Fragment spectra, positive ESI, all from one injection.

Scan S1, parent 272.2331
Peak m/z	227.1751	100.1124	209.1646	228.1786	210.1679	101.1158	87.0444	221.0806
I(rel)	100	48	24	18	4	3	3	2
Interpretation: Precursor loses C2H7N to 227.1751. Tentative formulas, best first: C14H30N3O2+ 0.70. Top candidate: [M+H]+ of C14H29N3O2. Under C14H30N3O2+: fragments: 227.1751 C12H23N2O2+, 209.1646 C12H21N2O+, 100.1124 C6H14N+. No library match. Retention 82 s.

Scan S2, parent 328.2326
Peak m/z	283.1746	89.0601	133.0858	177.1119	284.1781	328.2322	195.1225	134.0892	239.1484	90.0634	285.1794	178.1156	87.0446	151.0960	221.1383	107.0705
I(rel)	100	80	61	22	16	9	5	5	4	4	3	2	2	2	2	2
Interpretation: Tentatively CCOCCOCCOCCOCCOCCOCCO (C14H30O7, [M+NH4]+). (p = 0.62). Retention 82 s.
Chance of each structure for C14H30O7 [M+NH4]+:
CCOCCOCCOCCOCCOCCOCCO (0.62)
other (0.38)
Assigned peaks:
m/z 89.0601 C4H9O2+
m/z 195.1225 C8H19O5+
m/z 239.1484 C10H23O6+ (loss of C4H11NO)
m/z 283.1746 C12H27O7+ (loss of C2H7N)
m/z 328.2322 C14H34NO7+ precursor

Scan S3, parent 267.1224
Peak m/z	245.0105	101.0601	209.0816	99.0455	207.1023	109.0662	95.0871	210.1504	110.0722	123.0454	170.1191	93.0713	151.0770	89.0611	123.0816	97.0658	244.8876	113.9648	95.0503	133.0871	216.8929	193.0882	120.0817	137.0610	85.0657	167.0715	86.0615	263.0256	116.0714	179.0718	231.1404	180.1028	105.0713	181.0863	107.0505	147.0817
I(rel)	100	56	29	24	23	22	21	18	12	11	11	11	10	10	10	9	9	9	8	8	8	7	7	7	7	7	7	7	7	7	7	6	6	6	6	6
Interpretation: Precursor loses C2H4O2 to 207.1023. Fragments with one fitting formula: 116.0714 C5H10NO2+, 101.0601 C5H9O2+. Formula: undetermined. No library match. Retention 83 s.

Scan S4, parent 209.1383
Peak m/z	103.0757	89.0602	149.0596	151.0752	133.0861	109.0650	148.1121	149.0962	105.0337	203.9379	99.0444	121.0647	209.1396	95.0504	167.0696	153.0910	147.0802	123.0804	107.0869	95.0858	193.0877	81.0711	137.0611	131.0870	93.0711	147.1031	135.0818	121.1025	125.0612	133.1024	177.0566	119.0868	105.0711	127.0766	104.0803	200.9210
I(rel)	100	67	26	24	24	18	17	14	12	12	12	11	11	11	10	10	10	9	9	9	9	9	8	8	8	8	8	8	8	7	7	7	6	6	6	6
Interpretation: Tentatively COCCOCCOCCOCCO (C9H20O5, [M+H]+). (p = 0.54). Retention 84 s.
Chance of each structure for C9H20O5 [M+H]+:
COCCOCCOCCOCCO (0.54)
other (0.46)
Assigned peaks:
m/z 89.0602 C4H9O2+
m/z 95.0858 C7H11+
m/z 99.0444 C5H7O2+
m/z 103.0757 C5H11O2+
m/z 109.0650 C7H9O+
m/z 121.0647 C8H9O+ (loss of CH12O4)
m/z 123.0804 C8H11O+ (loss of CH10O4)
m/z 209.1396 C9H21O5+ precursor

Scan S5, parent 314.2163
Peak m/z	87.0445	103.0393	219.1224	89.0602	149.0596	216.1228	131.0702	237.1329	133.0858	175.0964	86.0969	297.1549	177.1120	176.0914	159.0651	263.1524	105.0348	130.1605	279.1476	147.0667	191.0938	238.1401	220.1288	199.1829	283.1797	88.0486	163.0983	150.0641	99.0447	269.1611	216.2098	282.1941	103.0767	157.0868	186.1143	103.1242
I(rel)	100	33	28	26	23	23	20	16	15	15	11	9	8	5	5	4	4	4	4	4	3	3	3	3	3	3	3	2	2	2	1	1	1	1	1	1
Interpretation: Tentative composition C13H32NO7+. This spectrum alone may not be enough to confirm it. (p = 0.58). Retention 84 s.
Assigned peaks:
m/z 87.0445 C4H7O2+
m/z 89.0602 C4H9O2+
m/z 103.0393 C4H7O3+
m/z 131.0702 C6H11O3+
m/z 149.0596 C9H9O2+
m/z 159.0651 C7H11O4+
m/z 216.1228 C10H18NO4+ (loss of C3H14O3)
m/z 219.1224 C10H19O5+ (loss of C3H13NO2)
m/z 237.1329 C10H21O6+ (loss of C3H11NO)

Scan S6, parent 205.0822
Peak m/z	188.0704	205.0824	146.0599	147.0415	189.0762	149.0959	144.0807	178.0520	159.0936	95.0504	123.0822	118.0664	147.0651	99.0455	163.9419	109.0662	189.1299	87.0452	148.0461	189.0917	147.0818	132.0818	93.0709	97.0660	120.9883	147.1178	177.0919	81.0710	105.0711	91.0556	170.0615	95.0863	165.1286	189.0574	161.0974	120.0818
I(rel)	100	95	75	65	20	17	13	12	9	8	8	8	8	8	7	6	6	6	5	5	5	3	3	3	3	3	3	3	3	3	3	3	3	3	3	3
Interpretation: Tentative composition C10H14NaO3+. Much of the strong signal is not assigned to this ion. Retention 84 s.

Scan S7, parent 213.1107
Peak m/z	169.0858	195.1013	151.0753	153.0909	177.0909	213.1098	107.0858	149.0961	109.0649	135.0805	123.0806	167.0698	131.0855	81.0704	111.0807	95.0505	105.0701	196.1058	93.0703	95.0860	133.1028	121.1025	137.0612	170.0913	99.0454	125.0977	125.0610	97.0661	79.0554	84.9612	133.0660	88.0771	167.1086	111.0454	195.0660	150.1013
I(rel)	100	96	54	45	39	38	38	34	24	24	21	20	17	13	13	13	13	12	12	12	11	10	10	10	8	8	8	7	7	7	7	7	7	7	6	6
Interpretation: C11H17O4+; most likely C11H16O4 as [M+H]+. No structure assigned. This scan alone may not settle the call. (p = 0.83). Retention 85 s.
Chance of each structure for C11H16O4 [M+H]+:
Piterrione D, CC(=O)CCC1=C(CC(C)O)C(=O)OC1 (0.11)
6,7-dihydroxy-2-propyl-2,4-octadien-4-olide, CCCC1=CC(=CC(O)C(C)O)OC1=O (0.03)
other (0.86)
Assigned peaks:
m/z 81.0704 C6H9+
m/z 93.0703 C7H9+
m/z 95.0860 C7H11+
m/z 105.0701 C8H9+
m/z 107.0858 C8H11+
m/z 109.0649 C7H9O+
m/z 111.0807 C7H11O+
m/z 123.0806 C8H11O+ (loss of C3H6O3)
m/z 131.0855 C10H11+ (loss of CH6O4)
m/z 135.0805 C9H11O+ (loss of C2H6O3)
m/z 149.0961 C10H13O+ (loss of CH2O2 + H2O)
m/z 151.0753 C9H11O2+ (loss of C2H6O2)
m/z 153.0909 C9H13O2+ (loss of C2H4O2)
m/z 167.0698 C9H11O3+ (loss of C2H6O)
m/z 169.0858 C9H13O3+ (loss of C2H4O)
m/z 177.0909 C11H13O2+ (loss of 2 H2O)
m/z 195.1013 C11H15O3+ (loss of H2O)
m/z 213.1098 C11H17O4+ precursor

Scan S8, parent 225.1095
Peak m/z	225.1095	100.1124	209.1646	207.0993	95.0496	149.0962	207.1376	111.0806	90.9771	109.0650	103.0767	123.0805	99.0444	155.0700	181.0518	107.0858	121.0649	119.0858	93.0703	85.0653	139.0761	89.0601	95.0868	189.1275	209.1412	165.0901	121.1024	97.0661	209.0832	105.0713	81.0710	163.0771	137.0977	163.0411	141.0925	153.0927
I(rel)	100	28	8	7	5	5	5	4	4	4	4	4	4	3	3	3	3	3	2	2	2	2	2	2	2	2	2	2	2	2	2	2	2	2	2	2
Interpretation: Tentative composition C10H18NaO4+. Retention 86 s.

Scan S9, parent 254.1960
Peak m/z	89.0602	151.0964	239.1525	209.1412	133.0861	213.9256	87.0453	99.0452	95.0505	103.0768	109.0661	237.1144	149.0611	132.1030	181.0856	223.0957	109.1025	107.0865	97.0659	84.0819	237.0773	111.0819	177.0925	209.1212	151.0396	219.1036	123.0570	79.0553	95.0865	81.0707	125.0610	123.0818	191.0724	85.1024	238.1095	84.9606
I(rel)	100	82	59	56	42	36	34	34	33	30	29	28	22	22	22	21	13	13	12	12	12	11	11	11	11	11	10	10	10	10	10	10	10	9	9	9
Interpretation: C11H28NO5+; most likely C11H24O5 as [M+NH4]+. No structure assigned. Retention 87 s.

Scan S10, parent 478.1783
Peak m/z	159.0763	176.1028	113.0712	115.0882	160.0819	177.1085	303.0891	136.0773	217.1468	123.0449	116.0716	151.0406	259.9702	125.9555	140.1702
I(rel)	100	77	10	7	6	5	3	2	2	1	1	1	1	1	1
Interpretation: Fragments with one fitting formula: 159.0763 C6H11N2O3+, 113.0712 C5H9N2O+. Formula: undetermined. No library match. Retention 87 s.

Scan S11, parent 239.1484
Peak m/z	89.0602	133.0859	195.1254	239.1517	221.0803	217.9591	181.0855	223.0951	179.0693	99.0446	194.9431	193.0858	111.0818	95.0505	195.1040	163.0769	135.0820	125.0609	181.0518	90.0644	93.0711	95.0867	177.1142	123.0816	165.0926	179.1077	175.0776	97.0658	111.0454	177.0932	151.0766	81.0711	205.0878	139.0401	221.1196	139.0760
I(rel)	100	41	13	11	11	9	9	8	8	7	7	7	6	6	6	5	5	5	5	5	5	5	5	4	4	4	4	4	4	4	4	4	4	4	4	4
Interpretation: [M+H]+ of C10H22O6; a weak lead is pentaethylene glycol, OCCOCCOCCOCCOCCO or something close to it. This scan alone may not settle the call. (p = 0.54). Retention 88 s.
Chance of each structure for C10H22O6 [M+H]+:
pentaethylene glycol, OCCOCCOCCOCCOCCO (0.47)
other (0.53)
Assigned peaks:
m/z 89.0602 C4H9O2+
m/z 97.0658 C6H9O+
m/z 99.0446 C5H7O2+
m/z 239.1517 C10H23O6+ precursor

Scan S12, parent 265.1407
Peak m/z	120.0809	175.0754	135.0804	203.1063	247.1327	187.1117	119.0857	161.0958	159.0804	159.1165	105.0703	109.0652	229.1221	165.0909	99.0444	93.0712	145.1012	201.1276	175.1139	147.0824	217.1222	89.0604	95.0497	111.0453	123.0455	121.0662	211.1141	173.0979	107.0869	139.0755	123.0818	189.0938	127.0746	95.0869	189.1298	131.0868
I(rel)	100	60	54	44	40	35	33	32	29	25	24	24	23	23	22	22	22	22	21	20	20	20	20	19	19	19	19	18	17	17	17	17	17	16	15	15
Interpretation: Fragments with one fitting formula: 120.0809 C8H10N+, 109.0652 C7H9O+, 99.0444 C5H7O2+, 95.0497 C6H7O+, 89.0604 C4H9O2+. Possible markers: 120.0809 (phenylalanine immonium), 89.0604 (polyethylene glycol unit). Formula: undetermined. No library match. Retention 88 s.

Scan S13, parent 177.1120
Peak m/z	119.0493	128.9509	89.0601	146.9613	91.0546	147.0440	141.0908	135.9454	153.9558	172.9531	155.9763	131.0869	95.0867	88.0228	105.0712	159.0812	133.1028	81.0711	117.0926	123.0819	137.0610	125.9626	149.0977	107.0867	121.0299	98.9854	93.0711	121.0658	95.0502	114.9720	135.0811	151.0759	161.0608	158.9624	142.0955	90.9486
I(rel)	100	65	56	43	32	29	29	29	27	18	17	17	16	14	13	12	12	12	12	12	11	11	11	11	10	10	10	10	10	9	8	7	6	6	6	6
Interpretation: Tentative composition C8H17O4+. Much of the strong signal is not assigned to this ion. Retention 89 s.

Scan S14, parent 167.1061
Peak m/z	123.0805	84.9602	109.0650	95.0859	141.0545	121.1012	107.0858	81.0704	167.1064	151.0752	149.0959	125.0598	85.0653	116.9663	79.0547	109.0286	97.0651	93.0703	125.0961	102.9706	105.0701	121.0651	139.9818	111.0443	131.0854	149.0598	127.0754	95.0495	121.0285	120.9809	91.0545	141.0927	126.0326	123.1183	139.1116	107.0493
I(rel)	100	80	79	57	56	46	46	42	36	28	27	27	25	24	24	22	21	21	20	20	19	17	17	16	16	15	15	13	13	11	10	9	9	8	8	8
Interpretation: C10H15O2+; most likely C10H14O2 as [M+H]+. No structure assigned. This scan alone may not settle the call. (p = 0.75). Retention 90 s.
Assigned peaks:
m/z 79.0547 C6H7+ (loss of C4H8O2)
m/z 81.0704 C6H9+ (loss of C4H6O2)
m/z 85.0653 C5H9O+ (loss of C5H6O)
m/z 91.0545 C7H7+ (loss of C3H8O2)
m/z 93.0703 C7H9+ (loss of C3H6O2)
m/z 95.0495 C6H7O+ (loss of C4H8O)
m/z 95.0859 C7H11+ (loss of C3H4O2)
m/z 97.0651 C6H9O+ (loss of C4H6O)
m/z 105.0701 C8H9+ (loss of C2H6O2)
m/z 107.0493 C7H7O+ (loss of C3H8O)
m/z 107.0858 C8H11+ (loss of C2H4O2)
m/z 109.0286 C6H5O2+ (loss of C4H10)
m/z 109.0650 C7H9O+ (loss of C3H6O)
m/z 111.0443 C6H7O2+ (loss of C4H8)
m/z 121.0651 C8H9O+ (loss of C2H6O)
m/z 121.1012 C9H13+ (loss of CH2O2)
m/z 123.0805 C8H11O+ (loss of C2H4O)
m/z 125.0598 C7H9O2+ (loss of C3H6)
m/z 125.0961 C8H13O+ (loss of C2H2O)
m/z 127.0754 C7H11O2+ (loss of C3H4)
m/z 131.0854 C10H11+ (loss of 2 H2O)
m/z 139.1116 C9H15O+ (loss of CO)
m/z 149.0959 C10H13O+ (loss of H2O)
m/z 151.0752 C9H11O2+ (loss of CH4)
m/z 167.1064 C10H15O2+ precursor

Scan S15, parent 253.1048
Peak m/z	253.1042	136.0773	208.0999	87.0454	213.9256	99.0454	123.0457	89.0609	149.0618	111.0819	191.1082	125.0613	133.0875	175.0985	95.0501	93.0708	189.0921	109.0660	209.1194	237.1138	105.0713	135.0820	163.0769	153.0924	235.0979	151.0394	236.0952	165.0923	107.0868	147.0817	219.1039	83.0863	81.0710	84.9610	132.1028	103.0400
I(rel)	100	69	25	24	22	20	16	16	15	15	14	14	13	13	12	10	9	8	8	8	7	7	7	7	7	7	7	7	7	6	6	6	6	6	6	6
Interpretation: Tentative composition C11H18NaO5+. This scan alone may not settle the call. Much of the strong signal is not assigned to this ion. Retention 90 s.

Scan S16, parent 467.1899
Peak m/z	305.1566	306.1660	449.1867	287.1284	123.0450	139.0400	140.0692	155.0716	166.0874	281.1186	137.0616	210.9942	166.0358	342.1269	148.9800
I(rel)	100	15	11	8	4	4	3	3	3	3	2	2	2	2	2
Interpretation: Tentative composition C21H32NaO10+. This ion alone may not settle the call. (p = 0.61). Retention 91 s.
Assigned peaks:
m/z 123.0450 C7H7O2+
m/z 305.1566 C12H26NaO7+

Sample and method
Source given for the study: environmental samples
MS platform: Q Exactive
This injection: material: surface swab; setting: roommates apartment; extract: 50% ethanol swab
Study: MS Human Habitat Group 4
Keywords: Room, floor, furniture, environment
Accession: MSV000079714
